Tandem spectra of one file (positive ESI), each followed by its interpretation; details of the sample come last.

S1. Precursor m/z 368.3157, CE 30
111.1170;69.6 (C8H15+) | 113.9975;54.5 | 135.1169;68.2 (C10H15+) | 137.1329;65.9 (C10H17+) | 165.1634;61.6 (C12H21+) | 181.1591;74.3 (C12H21O+ (loss of C10H21NO2)) | 183.1743;66.4 (C12H23O+ (loss of C10H19NO2)) | 251.2377;100.0
Annotation: Best ion formula, uncertain: C22H42NO3+. Confidence 0.84. Elutes at 3.8 min.
Ranked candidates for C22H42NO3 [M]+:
- 0.11 CCCCCCOC(=O)C[N+](C)(C)CCOC1CC2CCC1(C)C2(C)C
- 0.89 other

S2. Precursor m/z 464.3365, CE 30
57.0339;6.6 (C3H5O+) | 95.0852;36.0 (C7H11+) | 123.1165;8.9 (C9H15+) | 191.1083;9.8 | 207.2105;9.5 (C15H27+) | 232.7456;7.5 | 292.2996;22.1 (C20H38N+ (loss of C7H8O5)) | 303.2320;100.0 (C20H31O2+ (loss of C7H15NO3)) | 310.3108;11.9
Annotation: Best ion formula, uncertain: C27H46NO5+. Confidence 0.77. Elutes at 3.8 min.

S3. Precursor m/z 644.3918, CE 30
85.0284;16.2 (C4H5O2+) | 89.0598;29.6 | 105.8723;10.2 | 109.1022;13.1 | 133.0856;27.1 | 165.0914;36.9 (C10H13O2+) | 177.1119;12.2 | 183.1021;11.9 (C10H15O3+) | 184.0723;54.0 (C5H15NO4P+) | 239.1271;12.3 (C13H19O4+) | 339.2899;31.3 | 393.3052;15.0 | 502.0441;10.5 | 503.3718;100.0 (C31H51O5+ (loss of C2H8NO4P)) | 644.3930;11.8 (C33H59NO9P+ precursor)
Annotation: Best ion formula, uncertain: C33H59NO9P+. Confidence 0.80. Elutes at 3.8 min.

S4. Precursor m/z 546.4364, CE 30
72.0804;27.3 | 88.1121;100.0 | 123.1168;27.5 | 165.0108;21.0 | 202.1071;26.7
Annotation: Candidate ion formulas, none certain: C30H60NO7+ 0.84. If C30H60NO7+: fragments: 202.1071 C9H16NO4+, 123.1168 C9H15+. Elutes at 3.8 min.

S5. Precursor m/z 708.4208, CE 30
86.0963;13.4 (C5H12N+) | 146.9817;7.8 (C2H5NaO4P+) | 162.9043;7.9 | 184.0733;100.0 | 379.2437;6.6 (C20H36NaO5+) | 525.3554;76.6 | 649.3497;34.2
Annotation: Best ion formula, uncertain: C36H64NNaO9P+. Confidence 0.65. Elutes at 3.8 min.

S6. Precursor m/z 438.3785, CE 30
58.0625;17.0 | 88.1119;100.0 | 89.0592;97.7 | 109.1006;23.2 (C8H13+) | 114.0089;16.2 | 133.0860;92.4 | 177.1118;17.2 | 239.1491;67.1 (C10H23O6+ (loss of C13H29N)) | 290.7392;15.2 | 318.8116;16.2
Annotation: Best ion formula, uncertain: C23H52NO6+. Confidence 0.74. Elutes at 3.8 min.

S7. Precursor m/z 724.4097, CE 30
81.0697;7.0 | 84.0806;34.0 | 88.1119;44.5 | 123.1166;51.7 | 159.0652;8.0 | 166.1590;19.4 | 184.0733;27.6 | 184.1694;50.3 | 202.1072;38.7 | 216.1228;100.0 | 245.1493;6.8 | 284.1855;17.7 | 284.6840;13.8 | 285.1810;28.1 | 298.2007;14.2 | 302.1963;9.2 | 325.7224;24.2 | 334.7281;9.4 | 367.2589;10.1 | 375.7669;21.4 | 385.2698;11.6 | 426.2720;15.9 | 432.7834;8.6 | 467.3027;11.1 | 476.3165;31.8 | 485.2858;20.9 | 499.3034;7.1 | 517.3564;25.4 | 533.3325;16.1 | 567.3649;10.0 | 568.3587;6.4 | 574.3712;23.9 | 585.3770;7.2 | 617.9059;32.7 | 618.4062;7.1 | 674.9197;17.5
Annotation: Fragments with one fitting formula: 166.1590 C11H20N+, 159.0652 C7H11O4+, 123.1166 C9H15+, 88.1119 C5H14N+, 84.0806 C5H10N+, 81.0697 C6H9+. Often a marker: 84.0806 (lysine or pipecolate immonium); isomers are possible. The spectrum may be mixed. Elutes at 3.8 min.

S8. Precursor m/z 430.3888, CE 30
311.2942;100.0 (C20H39O2+ (loss of C5H13NO2)) | 312.2982;4.3 | 430.3889;32.8 (C25H52NO4+ precursor)
Annotation: Best ion formula, uncertain: C25H52NO4+. Confidence 0.89. Elutes at 3.8 min.
Ranked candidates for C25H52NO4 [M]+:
- 0.21 bis(2-hydroxyethyl)-methyl-(2-octadecanoyloxyethyl)azanium, CCCCCCCCCCCCCCCCCC(=O)OCC[N+](C)(CCO)CCO
- 0.79 other

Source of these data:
Species: Caenorhabditis elegans
Acquired on: Thermo Orbitrap ID-X Tribrid
Sample: genotype: wild type; method: positive mode lipidomics, C18; medium: NGM plates with OP50, 51 mM NaCl; time: day 1 adult; material: whole worms (day 1 adults); sample source: C.Elegans tissue
Dataset: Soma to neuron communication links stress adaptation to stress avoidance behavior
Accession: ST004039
